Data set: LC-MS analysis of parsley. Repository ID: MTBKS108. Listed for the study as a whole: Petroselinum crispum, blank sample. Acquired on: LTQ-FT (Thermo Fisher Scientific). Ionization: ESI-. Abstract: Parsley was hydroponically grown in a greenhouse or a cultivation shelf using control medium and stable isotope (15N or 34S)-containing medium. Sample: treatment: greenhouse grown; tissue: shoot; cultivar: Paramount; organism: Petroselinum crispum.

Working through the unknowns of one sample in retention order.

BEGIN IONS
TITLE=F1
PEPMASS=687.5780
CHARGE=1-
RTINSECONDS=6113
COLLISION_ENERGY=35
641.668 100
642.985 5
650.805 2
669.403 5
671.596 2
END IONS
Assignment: Reads as inorganic or metal-containing ion.

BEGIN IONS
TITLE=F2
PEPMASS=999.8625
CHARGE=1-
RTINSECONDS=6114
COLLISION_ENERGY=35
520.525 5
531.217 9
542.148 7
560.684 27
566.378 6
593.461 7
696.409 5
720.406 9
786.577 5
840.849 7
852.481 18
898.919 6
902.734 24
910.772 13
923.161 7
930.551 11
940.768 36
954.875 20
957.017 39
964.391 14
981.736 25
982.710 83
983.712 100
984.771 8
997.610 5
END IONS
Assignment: Tentative composition C63H115O8-. A better scan would help confirm this. Much of the strong signal is not assigned to this ion.

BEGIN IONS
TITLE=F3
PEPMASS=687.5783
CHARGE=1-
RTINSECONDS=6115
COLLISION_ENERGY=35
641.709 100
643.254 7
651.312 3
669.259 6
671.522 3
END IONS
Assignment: Reads as inorganic or metal-containing ion. A better scan would help confirm this.

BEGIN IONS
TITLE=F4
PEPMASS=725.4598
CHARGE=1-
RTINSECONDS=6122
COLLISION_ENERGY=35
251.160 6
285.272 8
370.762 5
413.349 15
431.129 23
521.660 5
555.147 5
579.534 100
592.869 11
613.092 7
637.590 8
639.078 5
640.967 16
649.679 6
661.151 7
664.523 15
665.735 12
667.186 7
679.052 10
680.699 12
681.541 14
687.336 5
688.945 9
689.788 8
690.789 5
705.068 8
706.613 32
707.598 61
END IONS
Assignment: Tentative composition C36H70O12P-. Much of the strong signal is not assigned to this ion.

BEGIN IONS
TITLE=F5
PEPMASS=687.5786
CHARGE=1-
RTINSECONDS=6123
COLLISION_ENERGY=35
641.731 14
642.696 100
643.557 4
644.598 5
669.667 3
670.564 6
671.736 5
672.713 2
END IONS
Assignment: Reads as inorganic or metal-containing ion.

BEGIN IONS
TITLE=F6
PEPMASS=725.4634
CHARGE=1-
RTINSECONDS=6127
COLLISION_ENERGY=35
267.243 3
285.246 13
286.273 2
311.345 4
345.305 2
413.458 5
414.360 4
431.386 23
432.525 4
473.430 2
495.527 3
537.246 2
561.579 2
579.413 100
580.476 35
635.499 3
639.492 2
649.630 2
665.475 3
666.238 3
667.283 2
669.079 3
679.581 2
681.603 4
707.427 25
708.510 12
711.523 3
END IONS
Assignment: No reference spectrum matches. Formula candidates: C35H71N2O9P2- (66% of fragment height).

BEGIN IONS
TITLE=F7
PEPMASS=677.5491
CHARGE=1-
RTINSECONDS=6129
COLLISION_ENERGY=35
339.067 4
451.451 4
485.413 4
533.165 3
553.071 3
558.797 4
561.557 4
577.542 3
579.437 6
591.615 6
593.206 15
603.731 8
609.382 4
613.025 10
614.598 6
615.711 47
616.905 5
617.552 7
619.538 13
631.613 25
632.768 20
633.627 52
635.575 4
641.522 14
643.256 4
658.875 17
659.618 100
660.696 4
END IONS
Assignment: Reads as inorganic or metal-containing ion.

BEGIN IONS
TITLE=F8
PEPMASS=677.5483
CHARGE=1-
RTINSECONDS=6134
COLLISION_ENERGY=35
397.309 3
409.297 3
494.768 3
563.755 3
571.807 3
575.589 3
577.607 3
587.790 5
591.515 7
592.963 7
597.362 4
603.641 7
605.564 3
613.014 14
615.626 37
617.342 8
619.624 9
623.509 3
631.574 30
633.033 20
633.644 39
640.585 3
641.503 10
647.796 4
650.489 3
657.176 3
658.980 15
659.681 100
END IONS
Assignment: Reads as inorganic or metal-containing ion.

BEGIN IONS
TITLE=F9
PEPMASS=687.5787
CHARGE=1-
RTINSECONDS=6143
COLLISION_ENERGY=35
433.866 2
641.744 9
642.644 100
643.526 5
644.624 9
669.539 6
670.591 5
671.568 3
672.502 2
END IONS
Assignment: Reads as inorganic or metal-containing ion.

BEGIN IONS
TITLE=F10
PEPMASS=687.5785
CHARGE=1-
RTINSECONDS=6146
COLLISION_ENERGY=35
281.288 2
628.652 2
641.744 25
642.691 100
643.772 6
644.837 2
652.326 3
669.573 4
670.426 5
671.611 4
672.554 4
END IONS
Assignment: Reads as inorganic or metal-containing ion.

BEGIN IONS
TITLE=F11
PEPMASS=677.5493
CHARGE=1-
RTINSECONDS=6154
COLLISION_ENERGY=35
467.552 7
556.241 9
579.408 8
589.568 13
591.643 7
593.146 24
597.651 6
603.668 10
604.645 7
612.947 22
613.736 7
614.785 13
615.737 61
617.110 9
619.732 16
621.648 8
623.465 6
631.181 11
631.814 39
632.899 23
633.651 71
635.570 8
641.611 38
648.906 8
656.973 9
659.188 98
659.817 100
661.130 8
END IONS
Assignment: Reads as inorganic or metal-containing ion.

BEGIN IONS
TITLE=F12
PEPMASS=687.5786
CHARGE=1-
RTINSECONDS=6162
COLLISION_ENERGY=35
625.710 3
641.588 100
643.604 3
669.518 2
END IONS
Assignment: Reads as inorganic or metal-containing ion.

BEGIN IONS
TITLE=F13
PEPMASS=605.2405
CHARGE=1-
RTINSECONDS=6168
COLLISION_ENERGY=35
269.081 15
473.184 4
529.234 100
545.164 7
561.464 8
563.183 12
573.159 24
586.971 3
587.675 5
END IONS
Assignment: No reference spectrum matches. Formula candidates: C35H33N4O6- (44% of fragment height).

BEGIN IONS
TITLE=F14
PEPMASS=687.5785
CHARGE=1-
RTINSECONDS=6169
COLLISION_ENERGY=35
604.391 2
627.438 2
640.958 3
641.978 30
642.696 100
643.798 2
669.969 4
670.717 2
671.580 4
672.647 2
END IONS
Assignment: Reads as inorganic or metal-containing ion.

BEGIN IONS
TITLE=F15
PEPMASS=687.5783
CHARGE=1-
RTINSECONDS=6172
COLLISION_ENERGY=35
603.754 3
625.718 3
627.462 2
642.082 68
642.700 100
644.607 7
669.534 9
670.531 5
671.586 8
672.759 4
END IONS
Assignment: Tentative composition C40H79O8-. Much of the strong signal is not assigned to this ion.

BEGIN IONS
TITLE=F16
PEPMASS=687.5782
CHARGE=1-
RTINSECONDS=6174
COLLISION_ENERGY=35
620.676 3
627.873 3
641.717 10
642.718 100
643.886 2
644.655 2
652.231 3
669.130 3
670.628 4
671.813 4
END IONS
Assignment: Reads as inorganic or metal-containing ion.

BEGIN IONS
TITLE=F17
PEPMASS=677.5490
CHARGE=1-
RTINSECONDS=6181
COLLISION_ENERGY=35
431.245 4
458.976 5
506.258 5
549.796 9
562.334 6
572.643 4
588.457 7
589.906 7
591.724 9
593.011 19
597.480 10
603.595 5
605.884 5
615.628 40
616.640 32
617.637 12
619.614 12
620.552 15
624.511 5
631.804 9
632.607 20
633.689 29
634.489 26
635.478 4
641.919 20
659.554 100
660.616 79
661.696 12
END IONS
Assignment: Reads as inorganic or metal-containing ion.

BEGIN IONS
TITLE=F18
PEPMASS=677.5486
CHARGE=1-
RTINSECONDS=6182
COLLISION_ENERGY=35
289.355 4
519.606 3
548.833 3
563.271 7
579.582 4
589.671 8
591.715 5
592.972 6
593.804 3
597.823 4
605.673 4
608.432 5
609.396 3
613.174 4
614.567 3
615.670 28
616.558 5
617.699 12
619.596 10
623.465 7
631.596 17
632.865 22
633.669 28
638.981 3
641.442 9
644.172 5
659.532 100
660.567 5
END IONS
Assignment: Reads as inorganic or metal-containing ion.

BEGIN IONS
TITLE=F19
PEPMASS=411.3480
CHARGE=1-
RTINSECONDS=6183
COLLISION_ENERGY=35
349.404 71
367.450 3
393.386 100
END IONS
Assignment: Tentative composition C25H47O4-. Much of the strong signal is not assigned to this ion.
